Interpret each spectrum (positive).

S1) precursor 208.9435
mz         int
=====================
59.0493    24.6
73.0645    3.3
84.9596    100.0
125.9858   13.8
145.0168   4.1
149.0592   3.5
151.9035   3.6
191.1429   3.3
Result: Likely inorganic or metal-containing ion. Observed at 329 s.

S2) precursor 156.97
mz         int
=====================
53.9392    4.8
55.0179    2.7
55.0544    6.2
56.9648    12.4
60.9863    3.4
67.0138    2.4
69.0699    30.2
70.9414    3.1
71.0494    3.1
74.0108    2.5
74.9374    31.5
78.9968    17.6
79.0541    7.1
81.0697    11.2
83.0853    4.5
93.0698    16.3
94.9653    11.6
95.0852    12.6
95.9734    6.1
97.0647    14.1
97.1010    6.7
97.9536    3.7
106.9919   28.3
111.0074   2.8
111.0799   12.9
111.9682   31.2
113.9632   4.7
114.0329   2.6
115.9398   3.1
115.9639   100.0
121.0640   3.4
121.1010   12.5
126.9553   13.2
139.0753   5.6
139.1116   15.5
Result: Not annotated. Observed at 352 s.

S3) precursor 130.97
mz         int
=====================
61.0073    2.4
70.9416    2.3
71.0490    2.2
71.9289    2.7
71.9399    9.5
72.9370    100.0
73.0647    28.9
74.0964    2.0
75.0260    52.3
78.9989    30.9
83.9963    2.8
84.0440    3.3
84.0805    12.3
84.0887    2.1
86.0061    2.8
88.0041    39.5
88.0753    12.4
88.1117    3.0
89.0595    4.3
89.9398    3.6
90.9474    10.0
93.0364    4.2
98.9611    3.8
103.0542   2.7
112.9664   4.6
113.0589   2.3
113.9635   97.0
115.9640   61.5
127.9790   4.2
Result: Unassigned. Observed at 362 s.

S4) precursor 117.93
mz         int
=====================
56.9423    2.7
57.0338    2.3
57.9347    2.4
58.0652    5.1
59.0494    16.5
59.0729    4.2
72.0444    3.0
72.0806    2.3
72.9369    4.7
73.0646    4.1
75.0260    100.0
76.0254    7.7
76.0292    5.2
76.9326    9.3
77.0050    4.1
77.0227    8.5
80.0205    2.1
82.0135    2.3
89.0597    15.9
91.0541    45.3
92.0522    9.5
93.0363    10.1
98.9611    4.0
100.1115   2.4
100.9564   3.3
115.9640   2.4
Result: Unknown. Observed at 363 s.

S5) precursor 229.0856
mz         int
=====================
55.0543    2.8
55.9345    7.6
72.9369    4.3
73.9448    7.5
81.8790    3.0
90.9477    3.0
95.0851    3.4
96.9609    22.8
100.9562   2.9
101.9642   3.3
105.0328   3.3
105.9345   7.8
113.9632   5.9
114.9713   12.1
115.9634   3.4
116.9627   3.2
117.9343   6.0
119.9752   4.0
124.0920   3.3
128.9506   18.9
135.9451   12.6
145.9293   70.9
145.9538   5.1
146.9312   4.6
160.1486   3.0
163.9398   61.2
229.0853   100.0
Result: Likely inorganic or metal-containing ion. Observed at 364 s.

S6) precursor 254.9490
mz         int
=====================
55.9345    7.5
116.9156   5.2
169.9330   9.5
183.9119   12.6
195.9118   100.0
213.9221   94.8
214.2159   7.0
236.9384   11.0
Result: Likely inorganic or metal-containing ion. Observed at 388 s.

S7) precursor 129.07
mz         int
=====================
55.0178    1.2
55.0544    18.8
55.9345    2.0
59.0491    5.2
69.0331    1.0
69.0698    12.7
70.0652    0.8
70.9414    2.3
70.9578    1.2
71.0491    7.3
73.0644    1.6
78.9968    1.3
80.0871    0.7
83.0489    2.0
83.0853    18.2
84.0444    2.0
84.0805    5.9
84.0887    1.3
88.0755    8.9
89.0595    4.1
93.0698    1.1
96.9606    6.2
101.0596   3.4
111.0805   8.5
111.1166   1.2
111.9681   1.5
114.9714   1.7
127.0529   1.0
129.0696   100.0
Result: No confident match or formula. Observed at 392 s.

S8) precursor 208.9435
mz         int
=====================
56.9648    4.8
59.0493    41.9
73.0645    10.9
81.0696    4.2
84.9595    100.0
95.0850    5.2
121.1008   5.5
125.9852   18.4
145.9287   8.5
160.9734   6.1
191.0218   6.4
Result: Likely inorganic or metal-containing ion. Observed at 394 s.

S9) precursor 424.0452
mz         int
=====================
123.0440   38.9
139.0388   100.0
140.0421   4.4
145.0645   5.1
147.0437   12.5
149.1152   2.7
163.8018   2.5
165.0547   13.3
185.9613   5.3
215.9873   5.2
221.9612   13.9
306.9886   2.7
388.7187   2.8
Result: Unassigned. Observed at 409 s.

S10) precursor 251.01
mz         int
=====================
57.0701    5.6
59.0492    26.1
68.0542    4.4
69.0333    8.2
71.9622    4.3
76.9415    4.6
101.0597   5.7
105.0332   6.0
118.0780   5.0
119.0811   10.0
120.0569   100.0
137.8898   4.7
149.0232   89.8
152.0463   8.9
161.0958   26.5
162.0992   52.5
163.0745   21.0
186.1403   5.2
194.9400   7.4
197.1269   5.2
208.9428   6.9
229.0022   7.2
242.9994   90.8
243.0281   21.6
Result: Unassigned. Observed at 434 s.

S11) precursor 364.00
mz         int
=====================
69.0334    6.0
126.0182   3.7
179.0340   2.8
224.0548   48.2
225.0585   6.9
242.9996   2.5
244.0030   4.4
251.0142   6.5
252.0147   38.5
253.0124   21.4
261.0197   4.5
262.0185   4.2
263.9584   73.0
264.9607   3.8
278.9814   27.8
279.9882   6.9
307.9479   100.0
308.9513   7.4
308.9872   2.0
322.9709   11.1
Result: Likely inorganic or metal-containing ion. This scan alone may not settle the call. Observed at 443 s.

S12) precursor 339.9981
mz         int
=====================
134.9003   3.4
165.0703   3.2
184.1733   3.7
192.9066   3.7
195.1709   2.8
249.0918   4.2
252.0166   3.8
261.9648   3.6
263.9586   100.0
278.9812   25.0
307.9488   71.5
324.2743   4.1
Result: No annotation. Observed at 444 s.

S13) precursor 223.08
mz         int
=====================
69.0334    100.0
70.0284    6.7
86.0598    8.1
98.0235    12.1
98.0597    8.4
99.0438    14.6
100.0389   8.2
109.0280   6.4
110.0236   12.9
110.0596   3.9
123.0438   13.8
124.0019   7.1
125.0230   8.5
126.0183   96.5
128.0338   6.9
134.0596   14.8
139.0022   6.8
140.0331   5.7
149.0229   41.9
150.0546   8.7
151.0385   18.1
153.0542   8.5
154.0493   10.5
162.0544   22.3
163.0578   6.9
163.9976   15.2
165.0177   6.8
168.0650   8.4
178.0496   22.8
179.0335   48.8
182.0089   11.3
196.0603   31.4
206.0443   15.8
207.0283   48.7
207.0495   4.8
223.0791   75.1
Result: By mass alone: 86.0598 C4H8NO+, 70.0284 C3H4NO+. Observed at 451 s.

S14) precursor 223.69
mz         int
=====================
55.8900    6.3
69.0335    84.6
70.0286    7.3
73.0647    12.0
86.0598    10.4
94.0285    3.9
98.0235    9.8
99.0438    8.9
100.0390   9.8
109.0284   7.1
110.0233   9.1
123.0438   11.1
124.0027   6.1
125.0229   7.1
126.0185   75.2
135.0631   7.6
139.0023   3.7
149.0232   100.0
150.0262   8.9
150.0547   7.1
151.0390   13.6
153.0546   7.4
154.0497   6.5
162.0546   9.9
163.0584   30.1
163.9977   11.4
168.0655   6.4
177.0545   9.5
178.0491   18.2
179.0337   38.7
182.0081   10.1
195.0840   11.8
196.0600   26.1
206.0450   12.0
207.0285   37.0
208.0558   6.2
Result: No confident match or formula. Observed at 460 s.

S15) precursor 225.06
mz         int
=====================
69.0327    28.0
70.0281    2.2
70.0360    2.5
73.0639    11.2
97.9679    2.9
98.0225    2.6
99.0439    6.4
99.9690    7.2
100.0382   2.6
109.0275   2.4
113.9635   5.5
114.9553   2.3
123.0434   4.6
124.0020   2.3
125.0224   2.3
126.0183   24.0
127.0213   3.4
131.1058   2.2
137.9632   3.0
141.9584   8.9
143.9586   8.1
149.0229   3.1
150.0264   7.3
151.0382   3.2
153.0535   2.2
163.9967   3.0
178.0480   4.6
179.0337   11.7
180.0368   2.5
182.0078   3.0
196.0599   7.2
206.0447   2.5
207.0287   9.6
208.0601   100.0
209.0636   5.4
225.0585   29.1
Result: Best ion formula, uncertain: C10H10NO5+. The selected precursor is its M+1 isotope peak. Observed at 467 s.

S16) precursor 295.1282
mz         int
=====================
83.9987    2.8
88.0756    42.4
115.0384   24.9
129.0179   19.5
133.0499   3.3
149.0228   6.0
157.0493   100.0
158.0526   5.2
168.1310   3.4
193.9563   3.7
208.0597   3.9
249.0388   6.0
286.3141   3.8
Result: By mass alone: 88.0756 C4H10NO+. Observed at 474 s.

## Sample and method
The study covers: Bacteria, Fungi
Instrument: Q Exactive Plus
Preparation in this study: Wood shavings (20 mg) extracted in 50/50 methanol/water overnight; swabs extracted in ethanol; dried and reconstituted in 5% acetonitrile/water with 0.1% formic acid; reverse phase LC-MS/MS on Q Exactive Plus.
Extract: ethanol swab extract
Material: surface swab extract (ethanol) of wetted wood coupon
Method: reverse phase LC-MS/MS, Q Exactive Plus
Data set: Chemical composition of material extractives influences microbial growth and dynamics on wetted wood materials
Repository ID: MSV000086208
